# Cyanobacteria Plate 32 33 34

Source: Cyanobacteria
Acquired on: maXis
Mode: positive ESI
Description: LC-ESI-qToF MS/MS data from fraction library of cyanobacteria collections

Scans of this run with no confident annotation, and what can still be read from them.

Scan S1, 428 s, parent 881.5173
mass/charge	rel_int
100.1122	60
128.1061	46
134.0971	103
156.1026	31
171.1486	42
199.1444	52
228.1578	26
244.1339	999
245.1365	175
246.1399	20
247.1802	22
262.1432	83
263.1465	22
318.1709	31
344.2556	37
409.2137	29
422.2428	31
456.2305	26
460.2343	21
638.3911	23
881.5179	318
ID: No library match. Formula: undetermined. Small ions: 134.0971 C9H12N+, 100.1122 C6H14N+.

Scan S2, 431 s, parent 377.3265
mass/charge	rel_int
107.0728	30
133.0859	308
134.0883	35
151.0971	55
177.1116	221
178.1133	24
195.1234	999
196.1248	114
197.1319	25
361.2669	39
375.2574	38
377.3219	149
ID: [M+H]+ of C21H44O5; a weak lead is 2-[2-[2-(2-tridecoxyethoxy)ethoxy]ethoxy]ethanol, CCCCCCCCCCCCCOCCOCCOCCOCCO or something close to it.
Ranked candidates for C21H44O5 [M+H]+: 2-[2-[2-(2-tridecoxyethoxy)ethoxy]ethoxy]ethanol, CCCCCCCCCCCCCOCCOCCOCCOCCO, p=57% | not listed, p=43%
Annotated peaks: 151.0971: C6H15O4+ | 195.1234: C8H19O5+ | 377.3219: precursor

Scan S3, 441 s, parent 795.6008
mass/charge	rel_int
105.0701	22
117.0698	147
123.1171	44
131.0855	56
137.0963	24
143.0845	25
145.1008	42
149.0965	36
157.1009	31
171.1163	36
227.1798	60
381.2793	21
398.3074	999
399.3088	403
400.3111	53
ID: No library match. Formula: undetermined. Small ions: 131.0855 C10H11+, 117.0698 C9H9+.

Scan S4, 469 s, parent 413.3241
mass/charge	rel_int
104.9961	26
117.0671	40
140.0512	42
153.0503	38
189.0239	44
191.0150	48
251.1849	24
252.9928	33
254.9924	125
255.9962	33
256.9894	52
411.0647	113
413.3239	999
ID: Ion formula C22H46NaO5+; adduct and structure open. This ion alone may not settle the call.

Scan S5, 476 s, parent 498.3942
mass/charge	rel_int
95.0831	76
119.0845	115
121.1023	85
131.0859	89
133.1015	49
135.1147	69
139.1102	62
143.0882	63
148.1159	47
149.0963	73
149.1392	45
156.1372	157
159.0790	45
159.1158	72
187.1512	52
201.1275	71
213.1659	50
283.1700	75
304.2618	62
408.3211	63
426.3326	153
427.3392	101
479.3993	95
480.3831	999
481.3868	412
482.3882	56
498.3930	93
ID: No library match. Formula: undetermined. Mass differences fit H2O to 480.3831. Small ions: 131.0859 C10H11+.

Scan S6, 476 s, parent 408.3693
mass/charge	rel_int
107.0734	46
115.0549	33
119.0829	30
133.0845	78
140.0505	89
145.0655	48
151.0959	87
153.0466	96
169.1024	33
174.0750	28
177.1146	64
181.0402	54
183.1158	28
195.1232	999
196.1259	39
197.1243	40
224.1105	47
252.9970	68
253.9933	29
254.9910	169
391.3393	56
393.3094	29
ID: Likely formula C22H46O5 ([M+NH4]+, ion C22H50NO5+). This scan alone may not settle the call.
Ranked candidates for C22H46O5 [M+NH4]+: 2-[2-[2-(2-tetradecoxyethoxy)ethoxy]ethoxy]ethanol, CCCCCCCCCCCCCCOCCOCCOCCOCCO, p=31% | CCCCCCCCCCCCC(C)OCCOCCOCCOCCO (in silico), p=3% | not listed, p=66%
Annotated peaks: 151.0959: C6H15O4+ | 195.1232: C8H19O5+ | 391.3393: C22H47O5+ loss of NH3

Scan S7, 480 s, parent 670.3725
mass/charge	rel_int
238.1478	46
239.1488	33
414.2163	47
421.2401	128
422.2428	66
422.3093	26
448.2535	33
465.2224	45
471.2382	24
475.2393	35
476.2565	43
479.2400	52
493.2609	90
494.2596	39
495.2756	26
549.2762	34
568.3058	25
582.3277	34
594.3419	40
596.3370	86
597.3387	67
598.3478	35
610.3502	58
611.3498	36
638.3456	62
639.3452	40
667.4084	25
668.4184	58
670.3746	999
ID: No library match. Formula: undetermined. Mass differences fit CH4O to 638.3456, C2H4O2 to 610.3502.

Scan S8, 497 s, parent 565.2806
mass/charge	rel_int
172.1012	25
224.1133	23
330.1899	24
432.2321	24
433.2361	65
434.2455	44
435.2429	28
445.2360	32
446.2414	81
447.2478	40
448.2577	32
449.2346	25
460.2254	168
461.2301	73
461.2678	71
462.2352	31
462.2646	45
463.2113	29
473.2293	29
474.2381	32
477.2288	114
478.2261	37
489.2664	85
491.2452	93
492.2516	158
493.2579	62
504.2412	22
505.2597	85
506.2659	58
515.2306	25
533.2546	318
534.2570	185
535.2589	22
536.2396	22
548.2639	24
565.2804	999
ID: Likely formula C34H36N4O4 ([M+H]+, ion C34H37N4O4+).
Ranked candidates for C34H36N4O4 [M+H]+: CCC1=C(C)C2=NC1=CC1=NC(=CC3=NC(=CC4=NC(=C2)C(C)=C4CCC(=O)OC)C(C(=O)OC)=C3C)C(CC)=C1C (in silico), p=6% | CCC1=C(C)C2=CC3=NC(=CC4=NC(=CC5=NC(=CC1=N2)C(C)=C5CC)C(C)=C4C(=O)OC)C(CCCC(=O)O)=C3C, p=4% | C=Cc1c(C)c2cc3nc(cc4nc(cc5cc(C)c(cc1[nH]2)[nH]5)C(C)=C4CCC(=O)OC)C(CCC(=O)OC)=C3C, p=4% | not listed, p=86%
Annotated peaks: 432.2321: C31H30NO+ | 435.2429: C30H31N2O+ | 446.2414: C27H32N3O3+ | 449.2346: C29H29N4O+ | 463.2113: C29H27N4O2+ | 474.2381: C28H32N3O4+ loss of C6H5N | 477.2288: C30H29N4O2+ loss of C4H8O2 | 489.2664: C32H33N4O+ loss of C2H4O3 | 491.2452: C31H31N4O2+ loss of C3H6O2 | 492.2516: C33H34NO3+ loss of CH3N3O | 505.2597: C32H33N4O2+ loss of C2H4O2 | 533.2546: C33H33N4O3+ loss of CH4O | 565.2804: precursor

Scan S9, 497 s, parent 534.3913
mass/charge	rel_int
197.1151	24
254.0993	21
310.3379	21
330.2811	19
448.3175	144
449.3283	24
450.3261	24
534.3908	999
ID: Likely formula C33H53NO3 ([M+Na]+, ion C33H53NNaO3+). This ion alone may not settle the call.
Annotated peaks: 197.1151: C9H18NaO3+ | 330.2811: C22H36NO+ | 448.3175: C28H43NNaO2+ loss of C5H10O | 534.3908: precursor

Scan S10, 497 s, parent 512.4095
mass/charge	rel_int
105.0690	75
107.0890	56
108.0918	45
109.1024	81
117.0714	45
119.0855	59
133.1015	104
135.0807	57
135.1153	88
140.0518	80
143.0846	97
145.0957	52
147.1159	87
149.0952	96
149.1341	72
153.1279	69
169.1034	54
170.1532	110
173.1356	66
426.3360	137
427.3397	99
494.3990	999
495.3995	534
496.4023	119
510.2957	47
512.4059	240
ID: Likely formula C33H53NO3 ([M+H]+, ion C33H54NO3+).
Annotated peaks: 105.0690: C8H9+ | 119.0855: C9H11+ | 133.1015: C10H13+ | 135.0807: C9H11O+ | 143.0846: C11H11+ | 147.1159: C11H15+ | 149.0952: C10H13O+ | 153.1279: C10H17O+ | 170.1532: C10H20NO+ | 426.3360: C28H44NO2+ loss of C5H10O | 494.3990: C33H52NO2+ loss of H2O | 512.4059: precursor

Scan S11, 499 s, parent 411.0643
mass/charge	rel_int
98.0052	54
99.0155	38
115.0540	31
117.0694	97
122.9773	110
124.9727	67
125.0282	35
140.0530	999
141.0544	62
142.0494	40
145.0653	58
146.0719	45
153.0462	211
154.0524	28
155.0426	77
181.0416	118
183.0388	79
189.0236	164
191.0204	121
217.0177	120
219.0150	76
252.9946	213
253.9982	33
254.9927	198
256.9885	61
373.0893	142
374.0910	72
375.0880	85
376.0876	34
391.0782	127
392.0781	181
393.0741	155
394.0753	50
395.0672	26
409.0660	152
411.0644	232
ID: Ion formula probably C17H24Cl3N2OS+. What was isolated is the M+2 isotope of that ion.

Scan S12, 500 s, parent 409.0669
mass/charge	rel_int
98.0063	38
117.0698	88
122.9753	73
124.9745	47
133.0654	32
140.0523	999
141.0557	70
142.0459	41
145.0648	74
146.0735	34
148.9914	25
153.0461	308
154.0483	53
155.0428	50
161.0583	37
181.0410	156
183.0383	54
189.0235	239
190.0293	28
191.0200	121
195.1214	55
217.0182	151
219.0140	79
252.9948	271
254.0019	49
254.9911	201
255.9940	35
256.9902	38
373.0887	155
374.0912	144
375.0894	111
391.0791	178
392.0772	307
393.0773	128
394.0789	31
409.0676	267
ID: [M+H]+ of C17H23Cl3N2OS; a weak lead is Herbamide B, CC(=CC=CCC(C)C(Cl)(Cl)Cl)C(=O)NC(c1nccs1)C(C)C or something close to it.
Ranked candidates for C17H23Cl3N2OS [M+H]+: Herbamide B, CC(=CC=CCC(C)C(Cl)(Cl)Cl)C(=O)NC(c1nccs1)C(C)C, p=33% | not listed, p=67%
Annotated peaks: 117.0698: C9H9+ | 140.0523: C7H10NS+ | 145.0648: C10H9O+ | 153.0461: C9H10Cl+ | 181.0410: C10H10ClO+ | 195.1214: C12H19S+ | 373.0887: C17H23Cl2N2OS+ loss of HCl | 409.0676: precursor
